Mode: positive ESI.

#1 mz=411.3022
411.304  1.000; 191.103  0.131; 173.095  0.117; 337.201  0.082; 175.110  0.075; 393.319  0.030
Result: Tentative composition C23H43N2O2S+. Another ion of the same compound would help confirm this. RT = 8.6 min

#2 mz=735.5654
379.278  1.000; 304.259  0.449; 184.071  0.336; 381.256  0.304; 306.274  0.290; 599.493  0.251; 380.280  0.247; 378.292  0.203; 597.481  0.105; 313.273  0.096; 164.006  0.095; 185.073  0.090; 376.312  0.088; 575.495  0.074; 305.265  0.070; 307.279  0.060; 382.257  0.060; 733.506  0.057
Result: Tentative composition C39H80N2O8P+. RT = 8.3 min

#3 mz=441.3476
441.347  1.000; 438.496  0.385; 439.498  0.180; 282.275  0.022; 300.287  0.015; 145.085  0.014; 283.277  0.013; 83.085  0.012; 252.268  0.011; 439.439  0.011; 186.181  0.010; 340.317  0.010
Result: Tentative composition C28H45N2O2+. A better scan would help confirm this. RT = 8.9 min

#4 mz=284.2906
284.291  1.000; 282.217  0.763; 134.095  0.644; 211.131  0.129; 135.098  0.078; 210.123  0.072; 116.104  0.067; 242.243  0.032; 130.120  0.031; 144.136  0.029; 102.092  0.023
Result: Tentative composition C18H38NO+. Some main peaks are unassigned, so the spectrum may be mixed. RT = 8.4 min

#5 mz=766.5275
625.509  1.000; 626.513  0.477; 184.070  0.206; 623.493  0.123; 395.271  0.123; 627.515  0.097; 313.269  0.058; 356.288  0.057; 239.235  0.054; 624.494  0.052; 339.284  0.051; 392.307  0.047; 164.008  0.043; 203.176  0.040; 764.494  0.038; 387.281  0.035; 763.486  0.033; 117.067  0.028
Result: Tentative composition C43H77NO8P+. A better scan would help confirm this. RT = 8.4 min.
Fragment ions: 239.235: C16H31O+; 313.269: C19H37O3+

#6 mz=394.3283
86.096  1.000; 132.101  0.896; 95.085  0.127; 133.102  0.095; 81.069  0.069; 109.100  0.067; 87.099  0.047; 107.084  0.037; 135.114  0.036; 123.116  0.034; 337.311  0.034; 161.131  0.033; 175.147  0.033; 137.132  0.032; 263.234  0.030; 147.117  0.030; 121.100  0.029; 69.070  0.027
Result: A weak lead: FA 18:2 amide of leucine, C24H43NO3, [M+H]+. A better scan would help confirm this. RT = 8.2 min.
Fragment ions: 81.069: C6H9+; 86.096: C5H12N+; 95.085: C7H11+; 109.100: C8H13+; 132.101: C6H14NO2+

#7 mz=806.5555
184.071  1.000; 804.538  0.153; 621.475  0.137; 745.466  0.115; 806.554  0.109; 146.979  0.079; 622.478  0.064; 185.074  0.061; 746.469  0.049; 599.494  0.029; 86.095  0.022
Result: C46H81NO8P+; most likely C46H80NO8P as [M+H]+. No structure assigned. RT = 8.9 min.
Fragment ions: 184.071: C5H15NO4P+

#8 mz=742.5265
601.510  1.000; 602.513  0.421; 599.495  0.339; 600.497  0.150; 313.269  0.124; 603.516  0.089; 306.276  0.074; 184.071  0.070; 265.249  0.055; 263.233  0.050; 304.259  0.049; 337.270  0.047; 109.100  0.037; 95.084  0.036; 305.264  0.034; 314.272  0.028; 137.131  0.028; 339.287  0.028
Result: Tentative composition C41H77NO8P+. RT = 8.4 min.
Fragment ions: 184.071: C5H15NO4P+; 263.233: C18H31O+; 265.249: C18H33O+; 306.276: C20H36NO+; 313.269: C19H37O3+; 337.270: C21H37O3+

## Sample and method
Source given for the study: food metagenome
Instrument: maXis
Preparation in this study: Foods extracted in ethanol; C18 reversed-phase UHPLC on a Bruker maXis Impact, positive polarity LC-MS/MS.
This injection: dose: 1x dilution; method: C18 RP-UHPLC, positive mode, maXis Impact; extract: ethanol; material: food
Project: FOOD Project - Plate 1
MassIVE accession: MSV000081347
